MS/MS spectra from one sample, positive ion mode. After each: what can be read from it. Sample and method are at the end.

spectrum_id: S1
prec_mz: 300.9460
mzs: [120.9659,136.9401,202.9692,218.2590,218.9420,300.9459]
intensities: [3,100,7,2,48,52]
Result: Likely inorganic or metal-containing ion. It comes off at 27 s.

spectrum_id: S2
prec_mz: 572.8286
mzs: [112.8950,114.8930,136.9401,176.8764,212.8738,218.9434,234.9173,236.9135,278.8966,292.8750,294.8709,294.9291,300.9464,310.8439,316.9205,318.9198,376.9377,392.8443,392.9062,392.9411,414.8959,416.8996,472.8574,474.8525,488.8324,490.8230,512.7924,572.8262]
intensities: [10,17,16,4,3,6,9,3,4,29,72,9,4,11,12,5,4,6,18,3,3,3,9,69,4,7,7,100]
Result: Likely inorganic or metal-containing ion. It comes off at 26 s.

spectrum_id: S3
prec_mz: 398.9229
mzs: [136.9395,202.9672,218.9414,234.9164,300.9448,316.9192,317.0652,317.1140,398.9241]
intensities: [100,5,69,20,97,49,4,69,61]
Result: Likely inorganic or metal-containing ion. It comes off at 28 s.

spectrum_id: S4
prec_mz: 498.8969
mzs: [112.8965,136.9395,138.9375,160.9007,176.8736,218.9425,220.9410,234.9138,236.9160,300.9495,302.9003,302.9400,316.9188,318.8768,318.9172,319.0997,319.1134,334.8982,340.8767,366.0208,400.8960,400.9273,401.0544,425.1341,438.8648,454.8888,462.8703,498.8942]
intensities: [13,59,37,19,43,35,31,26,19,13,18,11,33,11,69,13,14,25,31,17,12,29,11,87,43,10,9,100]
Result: Likely inorganic or metal-containing ion. It comes off at 29 s.

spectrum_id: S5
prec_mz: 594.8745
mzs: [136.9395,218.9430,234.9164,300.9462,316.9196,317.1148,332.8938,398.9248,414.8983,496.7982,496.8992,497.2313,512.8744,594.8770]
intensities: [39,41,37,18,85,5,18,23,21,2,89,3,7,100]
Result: Likely inorganic or metal-containing ion. It comes off at 26 s.

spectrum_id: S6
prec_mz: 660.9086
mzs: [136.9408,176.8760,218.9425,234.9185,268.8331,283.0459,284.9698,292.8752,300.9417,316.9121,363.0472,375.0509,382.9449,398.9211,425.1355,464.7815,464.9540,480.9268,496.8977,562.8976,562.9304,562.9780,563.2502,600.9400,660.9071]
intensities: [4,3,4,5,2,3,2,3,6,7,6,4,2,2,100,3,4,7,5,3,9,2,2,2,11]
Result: Likely inorganic or metal-containing ion. It comes off at 29 s.

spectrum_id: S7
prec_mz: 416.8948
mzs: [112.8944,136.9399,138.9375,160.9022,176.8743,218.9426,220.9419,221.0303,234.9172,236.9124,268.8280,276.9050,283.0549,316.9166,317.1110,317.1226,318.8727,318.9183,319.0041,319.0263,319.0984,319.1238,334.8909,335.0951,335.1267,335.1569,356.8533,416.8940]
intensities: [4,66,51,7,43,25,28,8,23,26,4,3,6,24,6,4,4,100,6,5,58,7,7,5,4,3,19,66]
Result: Likely inorganic or metal-containing ion. It comes off at 28 s.

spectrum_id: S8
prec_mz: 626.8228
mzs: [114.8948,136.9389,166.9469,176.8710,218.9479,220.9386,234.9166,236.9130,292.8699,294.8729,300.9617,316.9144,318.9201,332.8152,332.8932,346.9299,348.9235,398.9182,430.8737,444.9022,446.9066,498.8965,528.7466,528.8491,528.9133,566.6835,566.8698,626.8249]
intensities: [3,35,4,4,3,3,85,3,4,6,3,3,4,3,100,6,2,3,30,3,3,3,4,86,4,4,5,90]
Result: Likely inorganic or metal-containing ion. It comes off at 26 s.

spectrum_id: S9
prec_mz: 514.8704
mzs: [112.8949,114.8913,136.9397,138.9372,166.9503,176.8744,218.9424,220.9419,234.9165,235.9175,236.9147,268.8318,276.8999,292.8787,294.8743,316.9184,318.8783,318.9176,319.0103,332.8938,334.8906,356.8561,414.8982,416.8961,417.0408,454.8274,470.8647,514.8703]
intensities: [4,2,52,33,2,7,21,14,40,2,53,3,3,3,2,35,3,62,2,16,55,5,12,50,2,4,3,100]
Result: Likely inorganic or metal-containing ion. It comes off at 26 s.

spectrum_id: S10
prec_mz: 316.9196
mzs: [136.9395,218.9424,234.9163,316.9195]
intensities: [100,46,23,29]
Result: Reads as salt cluster ion (C4H9O8PNaK2+). It comes off at 25 s.

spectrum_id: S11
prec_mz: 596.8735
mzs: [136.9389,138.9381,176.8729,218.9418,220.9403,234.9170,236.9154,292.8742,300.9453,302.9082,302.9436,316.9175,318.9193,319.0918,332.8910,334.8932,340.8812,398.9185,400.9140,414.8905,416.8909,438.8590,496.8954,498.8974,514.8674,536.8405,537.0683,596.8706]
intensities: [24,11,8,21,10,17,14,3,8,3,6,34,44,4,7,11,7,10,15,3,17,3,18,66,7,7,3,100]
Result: Likely inorganic or metal-containing ion. It comes off at 26 s.

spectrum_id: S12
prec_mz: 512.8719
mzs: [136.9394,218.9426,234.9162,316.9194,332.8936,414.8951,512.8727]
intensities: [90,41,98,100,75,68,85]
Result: Likely inorganic or metal-containing ion. It comes off at 25 s.

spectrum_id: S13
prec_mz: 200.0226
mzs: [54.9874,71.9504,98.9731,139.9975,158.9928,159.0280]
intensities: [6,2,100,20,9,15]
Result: Reads as calcium adduct ion (CaC6H10NO4+). This scan alone may not settle the call. It comes off at 7 s.

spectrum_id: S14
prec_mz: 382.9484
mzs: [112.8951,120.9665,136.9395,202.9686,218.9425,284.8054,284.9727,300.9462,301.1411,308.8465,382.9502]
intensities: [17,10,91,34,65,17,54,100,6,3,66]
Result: Likely inorganic or metal-containing ion. It comes off at 25 s.

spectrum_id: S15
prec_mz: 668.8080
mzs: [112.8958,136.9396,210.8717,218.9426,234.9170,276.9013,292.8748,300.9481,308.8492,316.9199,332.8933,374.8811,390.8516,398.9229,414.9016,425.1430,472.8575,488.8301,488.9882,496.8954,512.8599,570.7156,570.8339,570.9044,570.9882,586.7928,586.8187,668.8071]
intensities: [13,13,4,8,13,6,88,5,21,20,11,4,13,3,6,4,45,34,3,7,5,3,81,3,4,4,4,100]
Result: Likely inorganic or metal-containing ion. It comes off at 27 s.

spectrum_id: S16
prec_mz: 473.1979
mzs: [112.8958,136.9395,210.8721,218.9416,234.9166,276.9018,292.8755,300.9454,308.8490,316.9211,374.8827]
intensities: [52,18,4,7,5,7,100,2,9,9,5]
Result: Best ion formula, uncertain: C20H34NaO11+. Another ion of the same compound would help confirm this. Much of the strong signal is not assigned to this ion. It comes off at 23 s.

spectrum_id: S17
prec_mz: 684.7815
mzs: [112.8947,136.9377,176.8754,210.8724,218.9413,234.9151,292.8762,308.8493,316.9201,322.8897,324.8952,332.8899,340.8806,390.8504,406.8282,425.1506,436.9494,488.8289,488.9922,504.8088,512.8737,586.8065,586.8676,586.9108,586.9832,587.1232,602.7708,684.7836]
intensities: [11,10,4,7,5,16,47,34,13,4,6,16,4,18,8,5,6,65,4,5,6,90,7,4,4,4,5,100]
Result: Likely inorganic or metal-containing ion. It comes off at 27 s.

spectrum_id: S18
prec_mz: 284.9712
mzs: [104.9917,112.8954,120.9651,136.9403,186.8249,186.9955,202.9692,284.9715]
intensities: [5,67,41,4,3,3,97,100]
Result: Likely inorganic or metal-containing ion. It comes off at 25 s.

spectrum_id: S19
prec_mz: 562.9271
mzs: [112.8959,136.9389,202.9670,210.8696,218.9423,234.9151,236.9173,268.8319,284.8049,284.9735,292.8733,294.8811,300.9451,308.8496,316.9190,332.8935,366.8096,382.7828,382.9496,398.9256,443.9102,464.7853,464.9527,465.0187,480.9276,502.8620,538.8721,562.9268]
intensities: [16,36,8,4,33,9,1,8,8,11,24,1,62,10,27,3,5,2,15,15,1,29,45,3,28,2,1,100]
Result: Likely inorganic or metal-containing ion. It comes off at 26 s.

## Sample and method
Run type: pooled QC
Method: reversed-phase LC-MS QTOF positive mode
Dataset: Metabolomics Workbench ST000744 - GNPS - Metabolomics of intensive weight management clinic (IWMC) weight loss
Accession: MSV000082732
